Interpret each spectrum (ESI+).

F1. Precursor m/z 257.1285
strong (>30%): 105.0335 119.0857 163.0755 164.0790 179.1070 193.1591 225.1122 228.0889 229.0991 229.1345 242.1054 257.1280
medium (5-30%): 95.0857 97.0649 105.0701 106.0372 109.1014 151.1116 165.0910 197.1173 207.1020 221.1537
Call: Composition C15H17N2O2+; not identified further. A better scan would help confirm this. Confidence 0.98. Retention 7.3 min.
Peak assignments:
257.1280 = precursor
242.1054 = C14H14N2O2+•
229.1345 = C14H17N2O+
228.0889 = C13H12N2O2+•
179.1070 = C11H15O2+
165.0910 = C10H13O2+
163.0755 = C10H11O2+
119.0857 = C9H11+
109.1014 = C8H13+
105.0701 = C8H9+
105.0335 = C7H5O+
97.0649 = C6H9O+
95.0857 = C7H11+

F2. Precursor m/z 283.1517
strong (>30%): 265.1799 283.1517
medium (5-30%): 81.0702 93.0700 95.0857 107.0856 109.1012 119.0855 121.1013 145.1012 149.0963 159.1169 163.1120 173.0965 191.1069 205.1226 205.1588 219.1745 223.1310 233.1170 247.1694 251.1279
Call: Likely formula C13H24O5 ([M+Na]+, ion C13H24NaO5+). This ion alone may not settle the call. Confidence 0.92. Retention 7.6 min.
Peak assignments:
283.1517 = precursor
223.1310 = C11H20NaO3+
205.1226 = C13H17O2+
191.1069 = C12H15O2+
173.0965 = C12H13O+
163.1120 = C11H15O+
159.1169 = C12H15+
149.0963 = C10H13O+
145.1012 = C11H13+
121.1013 = C9H13+
119.0855 = C9H11+
109.1012 = C8H13+
107.0856 = C8H11+
95.0857 = C7H11+
93.0700 = C7H9+
81.0702 = C6H9+

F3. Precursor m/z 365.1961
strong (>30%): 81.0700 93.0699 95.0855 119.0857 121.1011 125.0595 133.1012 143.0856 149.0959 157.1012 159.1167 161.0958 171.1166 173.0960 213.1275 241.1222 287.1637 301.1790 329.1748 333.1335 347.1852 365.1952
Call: Likely formula C20H28O6 ([M+H]+, ion C20H29O6+). Confidence 0.83. Retention 7.7 min.
Peak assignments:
365.1952 = precursor
347.1852 = C20H27O5+
329.1748 = C20H25O4+
287.1637 = C18H23O3+
213.1275 = C15H17O+
173.0960 = C12H13O+
171.1166 = C13H15+
161.0958 = C11H13O+
159.1167 = C12H15+
157.1012 = C12H13+
149.0959 = C10H13O+
143.0856 = C11H11+
133.1012 = C10H13+
125.0595 = C7H9O2+
121.1011 = C9H13+
119.0857 = C9H11+
95.0855 = C7H11+
93.0699 = C7H9+
81.0700 = C6H9+

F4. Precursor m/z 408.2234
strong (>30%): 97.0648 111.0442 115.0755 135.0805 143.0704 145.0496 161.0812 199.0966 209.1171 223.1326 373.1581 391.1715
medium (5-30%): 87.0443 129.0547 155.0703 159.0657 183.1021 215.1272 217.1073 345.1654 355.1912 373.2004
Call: Likely formula C18H30O9 ([M+NH4]+, ion C18H34NO9+). A better scan would help confirm this. Confidence 0.92. Retention 7.7 min.
Peak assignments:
223.1326 = C13H19O3+
217.1073 = C10H17O5+
215.1272 = C11H19O4+
209.1171 = C12H17O3+
199.0966 = C10H15O4+
183.1021 = C10H15O3+
161.0812 = C7H13O4+
159.0657 = C7H11O4+
155.0703 = C8H11O3+
145.0496 = C6H9O4+
143.0704 = C7H11O3+
135.0805 = C9H11O+
129.0547 = C6H9O3+
115.0755 = C6H11O2+
111.0442 = C6H7O2+
97.0648 = C6H9O+
87.0443 = C4H7O2+

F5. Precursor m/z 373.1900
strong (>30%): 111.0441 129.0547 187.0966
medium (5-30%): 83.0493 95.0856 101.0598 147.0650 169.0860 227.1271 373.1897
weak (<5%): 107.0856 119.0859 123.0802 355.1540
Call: The ion at 187.0966 would be the monomer if this is a proton-bound dimer. Low-mass fragments fit 169.0860 C9H13O3+, 147.0650 C6H11O4+, 129.0547 C6H9O3+, 111.0441 C6H7O2+, 101.0598 C5H9O2+, 95.0856 C7H11+, 83.0493 C5H7O+. Retention 7.3 min.

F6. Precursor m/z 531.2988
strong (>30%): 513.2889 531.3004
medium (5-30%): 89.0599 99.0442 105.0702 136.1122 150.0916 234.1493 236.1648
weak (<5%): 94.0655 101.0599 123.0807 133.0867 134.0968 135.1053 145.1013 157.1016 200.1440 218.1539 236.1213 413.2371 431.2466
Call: Neutral losses: H2O to 513.2889. Low-mass fragments fit 157.1016 C12H13+, 150.0916 C9H12NO+, 145.1013 C11H13+, 136.1122 C9H14N+, 134.0968 C9H12N+, 123.0807 C8H11O+, 105.0702 C8H9+, 101.0599 C5H9O2+, 99.0442 C5H7O2+, 94.0655 C6H8N+, 89.0599 C4H9O2+. Retention 7.3 min.

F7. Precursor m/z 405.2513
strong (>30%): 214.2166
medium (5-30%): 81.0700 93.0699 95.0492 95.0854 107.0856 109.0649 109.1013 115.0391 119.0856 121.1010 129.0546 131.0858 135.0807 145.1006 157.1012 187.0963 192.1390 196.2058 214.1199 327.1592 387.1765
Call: Composition C24H34N2NaO2+; not identified further. A better scan would help confirm this. Confidence 0.94. Retention 7.8 min.
Ranked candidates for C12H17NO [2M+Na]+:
0.12 Phendimetrazine, CC1C(c2ccccc2)OCCN1C
0.88 not listed
Peak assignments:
214.2166 = C13H28NO+
214.1199 = C12H17NNaO+
196.2058 = C13H26N+
192.1390 = C12H18NO+
187.0963 = C10H14NNaO+•
157.1012 = C12H13+
145.1006 = C11H13+
135.0807 = C9H11O+
131.0858 = C10H11+
121.1010 = C9H13+
119.0856 = C9H11+
115.0391 = C6H6NNa+•
109.1013 = C8H13+
109.0649 = C7H9O+
107.0856 = C8H11+
95.0854 = C7H11+
95.0492 = C6H7O+
93.0699 = C7H9+
81.0700 = C6H9+

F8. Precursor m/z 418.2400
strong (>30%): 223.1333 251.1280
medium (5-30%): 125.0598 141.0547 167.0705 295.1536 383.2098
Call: Low-mass fragments fit 167.0705 C9H11O3+, 141.0547 C7H9O3+, 125.0598 C7H9O2+. Retention 7.4 min.

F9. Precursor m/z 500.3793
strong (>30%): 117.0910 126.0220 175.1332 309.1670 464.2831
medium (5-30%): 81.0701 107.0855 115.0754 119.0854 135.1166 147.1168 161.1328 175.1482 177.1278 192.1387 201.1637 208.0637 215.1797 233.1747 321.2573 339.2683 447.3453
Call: Likely PPG (8), CC(O)COC(C)COC(C)COC(C)COC(C)COC(C)COC(C)COC(C)CO or a close isomer (C24H50O9, [M+NH4]+). Much of the strong signal is not assigned to this ion. Retention 7.8 min.

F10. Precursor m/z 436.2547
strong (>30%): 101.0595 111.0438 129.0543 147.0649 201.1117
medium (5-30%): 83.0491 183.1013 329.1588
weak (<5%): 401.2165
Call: Likely (AA-BD)2 linear, O=C(O)CCCCC(=O)OCCCCOC(=O)CCCCC(=O)OCCCCO (C20H34O9, [M+NH4]+). Class: Hydroxy acids and derivatives. Confidence 0.82. Retention 7.4 min.
Ranked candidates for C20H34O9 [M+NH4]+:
0.82 (AA-BD)2 linear, O=C(O)CCCCC(=O)OCCCCOC(=O)CCCCC(=O)OCCCCO
0.18 not listed
Peak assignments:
401.2165 = C20H33O8+
201.1117 = C10H17O4+
183.1013 = C10H15O3+
147.0649 = C6H11O4+
129.0543 = C6H9O3+
111.0438 = C6H7O2+
101.0595 = C5H9O2+
83.0491 = C5H7O+

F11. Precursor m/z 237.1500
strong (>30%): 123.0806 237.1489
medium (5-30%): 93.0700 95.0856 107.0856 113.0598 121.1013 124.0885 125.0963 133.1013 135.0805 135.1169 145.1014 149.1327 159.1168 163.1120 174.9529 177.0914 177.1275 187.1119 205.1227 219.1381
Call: Neutral losses: CH4O to 205.1227. Low-mass fragments fit 163.1120 C11H15O+, 159.1168 C12H15+, 149.1327 C11H17+, 145.1014 C11H13+, 135.1169 C10H15+, 135.0805 C9H11O+, 133.1013 C10H13+, 125.0963 C8H13O+, 123.0806 C8H11O+, 121.1013 C9H13+, 113.0598 C6H9O2+, 107.0856 C8H11+, 95.0856 C7H11+, 93.0700 C7H9+. Retention 7.6 min.

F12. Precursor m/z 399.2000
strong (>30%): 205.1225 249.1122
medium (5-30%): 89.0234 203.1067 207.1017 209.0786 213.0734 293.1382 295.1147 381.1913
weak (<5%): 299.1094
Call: Candidate ion formulas, none certain: C18H32NaO8+ 0.18. Low-mass fragments fit 89.0234 C3H5O3+. Retention 7.5 min.

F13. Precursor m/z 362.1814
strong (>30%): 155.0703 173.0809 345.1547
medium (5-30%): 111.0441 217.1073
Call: Tentatively 1,4,11,14-tetraoxacycloicosane-5,10,15,20-tetrone, O=C1CCCCC(=O)OCCOC(=O)CCCCC(=O)OCCO1 (C16H24O8, [M+NH4]+). Class: Carboxylic acids and derivatives. Confidence 0.54. Retention 7.5 min.
Ranked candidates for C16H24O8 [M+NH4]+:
0.54 1,4,11,14-tetraoxacycloicosane-5,10,15,20-tetrone, O=C1CCCCC(=O)OCCOC(=O)CCCCC(=O)OCCO1
0.03 1,6,11,16-tetraoxacycloicosane-2,5,12,15-tetrone, O=C1CCC(=O)OCCCCOC(=O)CCC(=O)OCCCCO1
0.43 not listed
Peak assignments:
345.1547 = C16H25O8+
217.1073 = C10H17O5+
173.0809 = C8H13O4+
155.0703 = C8H11O3+
111.0441 = C6H7O2+

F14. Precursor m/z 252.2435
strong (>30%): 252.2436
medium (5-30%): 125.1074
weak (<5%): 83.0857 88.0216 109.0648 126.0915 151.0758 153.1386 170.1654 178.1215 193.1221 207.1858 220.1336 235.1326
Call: Tentative composition C15H30N3+. A better scan would help confirm this. Confidence 0.76. Retention 7.5 min.
Peak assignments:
252.2436 = precursor
207.1858 = C13H23N2+
170.1654 = C9H20N3+
153.1386 = C9H17N2+
125.1074 = C7H13N2+
83.0857 = C6H11+

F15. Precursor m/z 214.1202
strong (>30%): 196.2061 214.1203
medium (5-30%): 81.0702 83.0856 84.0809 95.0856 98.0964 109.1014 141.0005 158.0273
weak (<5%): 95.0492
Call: Tentative composition C12H17NNaO+. This ion alone may not settle the call. Retention 7.8 min.

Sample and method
Source given for the study: environmental samples
Mass spectrometer: Q Exactive
Study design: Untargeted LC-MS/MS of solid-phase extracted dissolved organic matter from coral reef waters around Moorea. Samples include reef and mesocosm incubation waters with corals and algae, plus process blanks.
Setting: coral reef, Moorea
Material: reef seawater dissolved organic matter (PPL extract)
Extract: solid-phase extraction (PPL)
Project: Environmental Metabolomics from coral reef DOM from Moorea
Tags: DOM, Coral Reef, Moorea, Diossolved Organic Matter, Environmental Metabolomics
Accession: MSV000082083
